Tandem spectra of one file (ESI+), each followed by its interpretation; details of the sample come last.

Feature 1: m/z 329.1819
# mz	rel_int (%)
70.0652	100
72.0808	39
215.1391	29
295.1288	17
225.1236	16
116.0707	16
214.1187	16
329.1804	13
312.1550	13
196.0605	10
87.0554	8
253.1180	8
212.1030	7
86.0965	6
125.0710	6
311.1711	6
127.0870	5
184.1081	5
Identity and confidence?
[M+H]+ of C14H24N4O5; a weak lead is Asn-Pro-Val, CC(C)C(NC(=O)C1CCCN1C(=O)C(N)CC(N)=O)C(=O)O or something close to it. (p = 0.70). Retention time: 1.5 min.
Peaks:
- 329.1804: C14H25N4O5+ precursor
- 312.1550: C14H22N3O5+
- 311.1711: C14H23N4O4+
- 253.1180: C12H17N2O4+
- 225.1236: C11H17N2O3+
- 215.1391: C10H19N2O3+
- 214.1187: C9H16N3O3+
- 212.1030: C9H14N3O3+
- 196.0605: C9H10NO4+
- 184.1081: C8H14N3O2+
- 127.0870: C6H11N2O+
- 125.0710: C6H9N2O+
- 116.0707: C5H10NO2+
- 87.0554: C3H7N2O+
- 86.0965: C5H12N+
- 72.0808: C4H10N+
- 70.0652: C4H8N+
Candidates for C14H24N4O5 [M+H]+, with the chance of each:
- Asn-Pro-Val, CC(C)C(NC(=O)C1CCCN1C(=O)C(N)CC(N)=O)C(=O)O 0.70
- other 0.30

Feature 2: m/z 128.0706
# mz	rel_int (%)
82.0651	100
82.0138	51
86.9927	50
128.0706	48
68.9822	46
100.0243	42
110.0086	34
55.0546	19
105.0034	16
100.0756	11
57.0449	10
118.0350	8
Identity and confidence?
Likely formula C6H9NO2 ([M+H]+, ion C6H10NO2+). Much of the strong signal is not assigned to this ion. Retention time: 1.3 min.

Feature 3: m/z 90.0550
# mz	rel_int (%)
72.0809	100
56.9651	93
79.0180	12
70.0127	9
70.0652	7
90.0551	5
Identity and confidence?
Ion formula C3H8NO2+; adduct and structure open. Much of the strong signal is not assigned to this ion. Retention time: 1.4 min.

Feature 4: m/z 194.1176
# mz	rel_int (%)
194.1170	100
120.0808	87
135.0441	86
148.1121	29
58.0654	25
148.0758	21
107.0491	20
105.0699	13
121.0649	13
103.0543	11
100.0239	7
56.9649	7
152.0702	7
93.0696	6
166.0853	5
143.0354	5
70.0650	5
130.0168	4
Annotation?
Likely formula C11H15NO2 ([M+H]+, ion C11H16NO2+). (p = 0.82). Retention time: 1.5 min.
Peaks:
- 194.1170: C11H16NO2+ precursor
- 166.0853: C9H12NO2+
- 152.0702: C8H10NO2+
- 148.1121: C10H14N+
- 148.0758: C9H10NO+
- 135.0441: C8H7O2+
- 121.0649: C8H9O+
- 120.0808: C8H10N+
- 107.0491: C7H7O+
- 105.0699: C8H9+
- 103.0543: C8H7+
- 93.0696: C7H9+
- 70.0650: C4H8N+
- 58.0654: C3H8N+

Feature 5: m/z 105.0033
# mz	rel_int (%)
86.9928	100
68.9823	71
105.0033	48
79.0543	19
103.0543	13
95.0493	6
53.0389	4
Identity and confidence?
Precursor loses H2O to 86.9928, 2 H2O to 68.9823. Retention time: 1.5 min.

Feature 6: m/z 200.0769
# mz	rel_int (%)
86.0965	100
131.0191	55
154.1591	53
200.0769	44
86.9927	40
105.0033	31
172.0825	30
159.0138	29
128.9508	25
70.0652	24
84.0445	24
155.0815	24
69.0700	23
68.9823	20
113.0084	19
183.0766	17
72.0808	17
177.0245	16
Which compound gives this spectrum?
Precursor loses CO to 172.0825. Retention time: 1.5 min.

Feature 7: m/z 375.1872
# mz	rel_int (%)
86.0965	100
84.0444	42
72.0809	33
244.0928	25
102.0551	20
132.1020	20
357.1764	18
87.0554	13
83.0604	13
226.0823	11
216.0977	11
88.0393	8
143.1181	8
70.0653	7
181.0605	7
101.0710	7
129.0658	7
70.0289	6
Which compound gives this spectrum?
[M+H]+ of C15H26N4O7; a weak lead is Asn-Glu-Ile, CCC(C)C(NC(=O)C(CCC(=O)O)NC(=O)C(N)CC(N)=O)C(=O)O or something close to it. Likely class: Polypeptides. (p = 0.52). Retention time: 1.6 min.
Peaks:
- 357.1764: C15H25N4O6+
- 244.0928: C9H14N3O5+
- 226.0823: C9H12N3O4+
- 216.0977: C8H14N3O4+
- 181.0605: C8H9N2O3+
- 143.1181: C7H15N2O+
- 132.1020: C6H14NO2+
- 129.0658: C5H9N2O2+
- 102.0551: C4H8NO2+
- 101.0710: C4H9N2O+
- 88.0393: C3H6NO2+
- 87.0554: C3H7N2O+
- 86.0965: C5H12N+
- 84.0444: C4H6NO+
- 83.0604: C4H7N2+
- 72.0809: C4H10N+
- 70.0653: C4H8N+
- 70.0289: C3H4NO+
Candidates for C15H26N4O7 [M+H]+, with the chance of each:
- Asn-Glu-Ile, CCC(C)C(NC(=O)C(CCC(=O)O)NC(=O)C(N)CC(N)=O)C(=O)O 0.34
- Asn-Glu-Leu, CC(C)CC(NC(=O)C(CCC(=O)O)NC(=O)C(N)CC(N)=O)C(=O)O 0.03
- other 0.63

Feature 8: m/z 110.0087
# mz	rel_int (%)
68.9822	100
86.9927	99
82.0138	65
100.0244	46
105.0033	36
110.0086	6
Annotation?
Probably not a sample metabolite as such: magnesium adduct ion, MgC3H4NO2+. (p = 0.97). Retention time: 1.4 min.

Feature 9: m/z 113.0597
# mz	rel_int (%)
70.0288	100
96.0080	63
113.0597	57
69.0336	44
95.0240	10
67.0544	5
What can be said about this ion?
Likely formula C6H8O2 ([M+H]+, ion C6H9O2+). Retention time: 1.5 min.

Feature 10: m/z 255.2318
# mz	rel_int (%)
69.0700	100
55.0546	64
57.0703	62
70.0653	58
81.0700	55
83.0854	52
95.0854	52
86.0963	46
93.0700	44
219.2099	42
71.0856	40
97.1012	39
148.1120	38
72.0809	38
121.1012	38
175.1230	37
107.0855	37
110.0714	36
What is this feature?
Precursor loses 2 H2O to 219.2099. By mass alone: 97.1012 C7H13+, 95.0854 C7H11+, 83.0854 C6H11+, 81.0700 C6H9+, 71.0856 C5H11+, 69.0700 C5H9+, 57.0703 C4H9+, 55.0546 C4H7+. Retention time: 1.3 min.

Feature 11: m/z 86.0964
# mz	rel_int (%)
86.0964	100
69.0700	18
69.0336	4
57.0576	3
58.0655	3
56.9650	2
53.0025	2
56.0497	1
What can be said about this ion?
Likely formula C5H11N ([M+H]+, ion C5H12N+). (p = 0.80). Retention time: 1.6 min.
Peaks:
- 86.0964: C5H12N+ precursor
- 69.0700: C5H9+
- 58.0655: C3H8N+
- 56.0497: C3H6N+
Candidates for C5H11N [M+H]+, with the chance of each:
- pentan-2-imine, CCCC(C)=N 0.05
- Piperidine, C1CCNCC1 0.05
- other 0.90

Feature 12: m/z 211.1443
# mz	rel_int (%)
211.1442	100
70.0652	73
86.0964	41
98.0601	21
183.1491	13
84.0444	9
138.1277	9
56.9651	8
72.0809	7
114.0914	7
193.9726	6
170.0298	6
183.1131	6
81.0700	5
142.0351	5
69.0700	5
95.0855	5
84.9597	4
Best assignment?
Likely Cyclo(proline-leucine), CC(C)CC1NC(=O)C2CCCN2C1=O or a close isomer (C11H18N2O2, [M+H]+). Likely class: Carboxylic acids and derivatives. (p = 0.86). Retention time: 1.5 min.
Peaks:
- 211.1442: C11H19N2O2+ precursor
- 183.1491: C10H19N2O+
- 183.1131: C9H15N2O2+
- 138.1277: C9H16N+
- 114.0914: C6H12NO+
- 98.0601: C5H8NO+
- 95.0855: C7H11+
- 86.0964: C5H12N+
- 84.0444: C4H6NO+
- 81.0700: C6H9+
- 72.0809: C4H10N+
- 70.0652: C4H8N+
- 69.0700: C5H9+
Candidates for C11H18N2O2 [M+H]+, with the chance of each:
- Cyclo(proline-leucine), CC(C)CC1NC(=O)C2CCCN2C1=O 0.35
- other 0.65

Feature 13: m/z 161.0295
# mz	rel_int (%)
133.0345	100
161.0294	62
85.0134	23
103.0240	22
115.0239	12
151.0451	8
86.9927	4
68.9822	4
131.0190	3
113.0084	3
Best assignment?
Probably not a sample metabolite as such: magnesium adduct ion, MgC4H9O5+. (p = 0.59). Retention time: 1.3 min.

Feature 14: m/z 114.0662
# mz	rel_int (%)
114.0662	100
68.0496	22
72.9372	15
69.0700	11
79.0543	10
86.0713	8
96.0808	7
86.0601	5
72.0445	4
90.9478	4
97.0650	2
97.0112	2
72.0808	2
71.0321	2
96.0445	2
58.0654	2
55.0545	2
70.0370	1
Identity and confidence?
Ion formula C4H8N3O+; adduct and structure open. Retention time: 1.5 min.

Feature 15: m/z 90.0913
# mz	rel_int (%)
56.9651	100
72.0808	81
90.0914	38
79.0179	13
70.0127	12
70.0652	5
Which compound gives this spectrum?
Ion formula C4H12NO+; adduct and structure open. Much of the strong signal is not assigned to this ion. Retention time: 1.5 min.

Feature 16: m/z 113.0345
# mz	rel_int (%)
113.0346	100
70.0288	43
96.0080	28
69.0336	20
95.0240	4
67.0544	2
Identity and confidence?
[M+H]+ of C4H4N2O2; a weak lead is Uracil, O=c1cc[nH]c(=O)[nH]1 or something close to it. Likely class: Diazines. (p = 0.58). Retention time: 1.5 min.
Peaks:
- 113.0346: C4H5N2O2+ precursor
- 96.0080: C4H2NO2+
- 95.0240: C4H3N2O+
- 70.0288: C3H4NO+
Candidates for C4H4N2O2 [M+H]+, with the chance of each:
- Uracil, O=c1cc[nH]c(=O)[nH]1 0.40
- other 0.60

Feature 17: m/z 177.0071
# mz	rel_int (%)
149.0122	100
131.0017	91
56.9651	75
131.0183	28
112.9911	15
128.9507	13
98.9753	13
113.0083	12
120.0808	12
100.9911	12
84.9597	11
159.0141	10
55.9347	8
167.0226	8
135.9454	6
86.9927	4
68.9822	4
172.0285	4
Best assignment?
Likely metal adduct ion. (p = 0.73). Retention time: 1.6 min.

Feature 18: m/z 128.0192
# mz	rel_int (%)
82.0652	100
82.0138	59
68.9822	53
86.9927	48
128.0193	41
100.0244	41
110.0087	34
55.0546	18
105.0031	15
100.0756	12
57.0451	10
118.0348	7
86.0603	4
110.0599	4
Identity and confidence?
Precursor loses H2O to 110.0087, CO to 100.0244, CH2O2 to 82.0138. By mass alone: 57.0451 C2H5N2+. Retention time: 1.5 min.

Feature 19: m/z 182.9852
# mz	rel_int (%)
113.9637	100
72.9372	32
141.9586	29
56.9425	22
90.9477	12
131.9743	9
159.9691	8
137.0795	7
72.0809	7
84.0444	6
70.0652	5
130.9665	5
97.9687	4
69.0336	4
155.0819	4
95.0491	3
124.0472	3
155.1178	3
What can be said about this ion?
Likely inorganic or metal-containing ion. (p = 0.80). Retention time: 1.5 min.

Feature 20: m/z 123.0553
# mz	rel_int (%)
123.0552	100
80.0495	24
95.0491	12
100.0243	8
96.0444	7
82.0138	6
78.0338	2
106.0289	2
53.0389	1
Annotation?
[M+H]+ of C6H6N2O; best candidate, uncertain: Nicotinamide, NC(=O)c1cccnc1. Likely class: Pyridines and derivatives. (p = 0.68). Retention time: 1.5 min.
Peaks:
- 123.0552: C6H7N2O+ precursor
- 106.0289: C6H4NO+
- 96.0444: C5H6NO+
- 80.0495: C5H6N+
- 78.0338: C5H4N+
- 53.0389: C4H5+
Candidates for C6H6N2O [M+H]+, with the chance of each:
- Nicotinamide, NC(=O)c1cccnc1 0.68
- Isonicotinamide, NC(=O)c1ccncc1 0.04
- other 0.28

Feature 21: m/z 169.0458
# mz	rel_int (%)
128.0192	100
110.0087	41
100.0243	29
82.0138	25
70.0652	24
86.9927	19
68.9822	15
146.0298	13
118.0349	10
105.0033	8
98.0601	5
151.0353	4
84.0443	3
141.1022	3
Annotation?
No annotation. Retention time: 1.3 min.

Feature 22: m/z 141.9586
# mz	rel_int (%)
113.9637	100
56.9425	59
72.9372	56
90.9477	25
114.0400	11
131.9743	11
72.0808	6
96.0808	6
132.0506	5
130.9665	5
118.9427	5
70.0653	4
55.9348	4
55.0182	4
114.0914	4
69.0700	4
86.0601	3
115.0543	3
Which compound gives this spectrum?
Likely inorganic or metal-containing ion. (p = 0.80). Retention time: 1.3 min.

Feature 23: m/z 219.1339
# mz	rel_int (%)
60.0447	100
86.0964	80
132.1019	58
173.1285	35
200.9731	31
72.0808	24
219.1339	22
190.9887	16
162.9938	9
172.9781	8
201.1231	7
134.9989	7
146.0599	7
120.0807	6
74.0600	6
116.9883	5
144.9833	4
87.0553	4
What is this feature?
Likely formula C9H18N2O4 ([M+H]+, ion C9H19N2O4+). (p = 0.96). Retention time: 1.3 min.
Peaks:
- 219.1339: C9H19N2O4+ precursor
- 201.1231: C9H17N2O3+
- 173.1285: C8H17N2O2+
- 132.1019: C6H14NO2+
- 120.0807: C8H10N+
- 87.0553: C3H7N2O+
- 86.0964: C5H12N+
- 74.0600: C3H8NO+
- 72.0808: C4H10N+
- 60.0447: C2H6NO+
Candidates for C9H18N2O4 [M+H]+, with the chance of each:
- Serylleucine, CC(C)CC(NC(=O)C(N)CO)C(=O)O 0.30
- Ser-Ile, CCC(C)C(NC(=O)C(N)CO)C(=O)O 0.13
- other 0.57

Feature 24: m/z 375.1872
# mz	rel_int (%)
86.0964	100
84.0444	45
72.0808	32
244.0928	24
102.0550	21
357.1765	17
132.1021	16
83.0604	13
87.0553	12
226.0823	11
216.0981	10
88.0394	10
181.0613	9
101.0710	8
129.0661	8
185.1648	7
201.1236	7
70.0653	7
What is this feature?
[M+H]+ of C15H26N4O7; a weak lead is Asn-Glu-Ile, CCC(C)C(NC(=O)C(CCC(=O)O)NC(=O)C(N)CC(N)=O)C(=O)O or something close to it. (p = 0.51). Retention time: 1.4 min.
Peaks:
- 357.1765: C15H25N4O6+
- 244.0928: C9H14N3O5+
- 226.0823: C9H12N3O4+
- 216.0981: C8H14N3O4+
- 201.1236: C9H17N2O3+
- 185.1648: C10H21N2O+
- 181.0613: C8H9N2O3+
- 132.1021: C6H14NO2+
- 129.0661: C5H9N2O2+
- 102.0550: C4H8NO2+
- 101.0710: C4H9N2O+
- 88.0394: C3H6NO2+
- 87.0553: C3H7N2O+
- 86.0964: C5H12N+
- 84.0444: C4H6NO+
- 83.0604: C4H7N2+
- 72.0808: C4H10N+
- 70.0653: C4H8N+

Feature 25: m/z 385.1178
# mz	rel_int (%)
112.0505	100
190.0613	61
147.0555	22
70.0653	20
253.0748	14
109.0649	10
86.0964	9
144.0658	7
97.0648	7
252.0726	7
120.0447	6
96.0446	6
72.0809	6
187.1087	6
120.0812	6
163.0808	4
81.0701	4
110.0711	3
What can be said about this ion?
[M+H]+ of C14H17N5O8; best candidate, uncertain: S-N6-succinyladenosine, O=C(O)CC(Nc1ncnc2c1ncn2C1OC(CO)C(O)C1O)C(=O)O. What was isolated is the M+1 isotope of that ion. (p = 0.67). Retention time: 1.6 min.

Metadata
Species: Mus musculus
Acquired on: Q Exactive
Treatment: Trypanosoma cruzi infection
Time: 12 days post infection
Method: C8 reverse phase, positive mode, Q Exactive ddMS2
Material: small intestine contents
Dataset: Mice GIMap Small-Intestine Positive
MassIVE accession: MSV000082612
